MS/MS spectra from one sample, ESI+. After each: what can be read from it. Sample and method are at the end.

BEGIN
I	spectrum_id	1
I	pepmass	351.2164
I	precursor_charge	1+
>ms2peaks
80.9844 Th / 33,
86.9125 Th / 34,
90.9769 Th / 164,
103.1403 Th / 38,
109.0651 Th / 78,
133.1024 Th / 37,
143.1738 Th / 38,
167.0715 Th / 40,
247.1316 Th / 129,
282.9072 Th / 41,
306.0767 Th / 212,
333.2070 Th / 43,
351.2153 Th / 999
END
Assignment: Mass differences fit H2O to 333.2070. Low-mass fragments fit 109.0651 C7H9O+. No formula scored well. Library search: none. Retention 3.5 min.

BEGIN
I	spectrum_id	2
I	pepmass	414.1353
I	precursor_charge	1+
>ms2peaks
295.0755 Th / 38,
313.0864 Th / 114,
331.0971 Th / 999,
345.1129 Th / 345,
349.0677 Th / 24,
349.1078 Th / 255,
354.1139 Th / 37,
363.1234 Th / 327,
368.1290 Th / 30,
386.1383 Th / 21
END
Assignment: Candidate ion formulas, none certain: C25H20NO5+ (84% of fragment height); C22H21FNO6+ (81% of fragment height). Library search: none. Retention 3.6 min.

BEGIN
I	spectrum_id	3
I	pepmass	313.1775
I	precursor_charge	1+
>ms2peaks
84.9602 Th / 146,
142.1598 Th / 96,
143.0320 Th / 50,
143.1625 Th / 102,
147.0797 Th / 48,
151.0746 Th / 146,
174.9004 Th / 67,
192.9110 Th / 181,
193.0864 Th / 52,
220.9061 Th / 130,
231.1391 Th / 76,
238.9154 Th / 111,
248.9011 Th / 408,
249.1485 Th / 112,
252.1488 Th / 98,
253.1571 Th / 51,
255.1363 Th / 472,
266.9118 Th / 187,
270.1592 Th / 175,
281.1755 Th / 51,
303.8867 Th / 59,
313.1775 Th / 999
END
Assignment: Mass differences fit C2H4O2 to 253.1571. Tentative composition C18H26NaO3+. Retention 3.5 min.

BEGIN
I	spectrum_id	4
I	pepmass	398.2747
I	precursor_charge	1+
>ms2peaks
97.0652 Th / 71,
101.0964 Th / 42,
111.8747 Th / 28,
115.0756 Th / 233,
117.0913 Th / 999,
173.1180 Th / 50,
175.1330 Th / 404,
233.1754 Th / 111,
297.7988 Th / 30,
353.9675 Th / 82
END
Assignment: C18H40NO8+; most likely C18H36O8 as [M+NH4]+. No structure assigned. Estimated probability 0.89. Retention 3.6 min.

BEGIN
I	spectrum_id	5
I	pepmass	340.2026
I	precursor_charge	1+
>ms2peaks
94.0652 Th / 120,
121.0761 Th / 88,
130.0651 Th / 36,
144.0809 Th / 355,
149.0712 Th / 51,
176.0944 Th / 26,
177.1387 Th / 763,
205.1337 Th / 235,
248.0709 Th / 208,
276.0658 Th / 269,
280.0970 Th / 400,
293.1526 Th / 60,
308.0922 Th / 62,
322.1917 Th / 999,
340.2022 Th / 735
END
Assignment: Mass differences fit H2O to 322.1917. C20H26N3O2+; most likely C20H25N3O2 as [M+H]+. No structure assigned. Estimated probability 0.83. Retention 3.8 min.

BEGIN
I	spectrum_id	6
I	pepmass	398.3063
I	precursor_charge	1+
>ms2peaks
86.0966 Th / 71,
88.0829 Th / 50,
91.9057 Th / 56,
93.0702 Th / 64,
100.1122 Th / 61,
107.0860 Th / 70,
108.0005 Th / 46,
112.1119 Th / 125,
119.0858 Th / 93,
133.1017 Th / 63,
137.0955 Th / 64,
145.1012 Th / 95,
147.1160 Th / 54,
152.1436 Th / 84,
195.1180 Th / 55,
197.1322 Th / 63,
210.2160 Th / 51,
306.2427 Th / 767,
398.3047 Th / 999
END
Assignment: Tentative composition C26H40NO2+. Estimated probability 0.80. Retention 3.8 min.

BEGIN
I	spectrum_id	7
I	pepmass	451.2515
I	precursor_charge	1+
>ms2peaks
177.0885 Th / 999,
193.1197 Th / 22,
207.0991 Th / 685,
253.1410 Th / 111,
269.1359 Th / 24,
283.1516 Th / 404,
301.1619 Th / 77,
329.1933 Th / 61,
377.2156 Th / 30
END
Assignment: No formula scored well. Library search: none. Retention 3.7 min.

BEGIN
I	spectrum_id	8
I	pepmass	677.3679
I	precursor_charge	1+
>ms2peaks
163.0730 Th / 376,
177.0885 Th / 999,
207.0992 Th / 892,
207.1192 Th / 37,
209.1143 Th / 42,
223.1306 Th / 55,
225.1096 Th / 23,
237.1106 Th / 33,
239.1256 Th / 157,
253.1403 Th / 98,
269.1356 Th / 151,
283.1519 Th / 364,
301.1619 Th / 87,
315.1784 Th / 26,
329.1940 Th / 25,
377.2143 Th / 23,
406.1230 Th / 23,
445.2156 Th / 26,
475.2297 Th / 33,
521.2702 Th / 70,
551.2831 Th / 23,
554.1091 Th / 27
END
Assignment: Candidate ion formulas, none certain: C38H54NaO9+ (92% of fragment height). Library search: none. Retention 3.8 min.

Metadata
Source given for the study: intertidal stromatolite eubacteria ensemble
Mass spectrometer: Q Exactive
Preparation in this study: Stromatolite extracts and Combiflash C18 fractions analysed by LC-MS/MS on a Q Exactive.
Setting: intertidal pool
Study: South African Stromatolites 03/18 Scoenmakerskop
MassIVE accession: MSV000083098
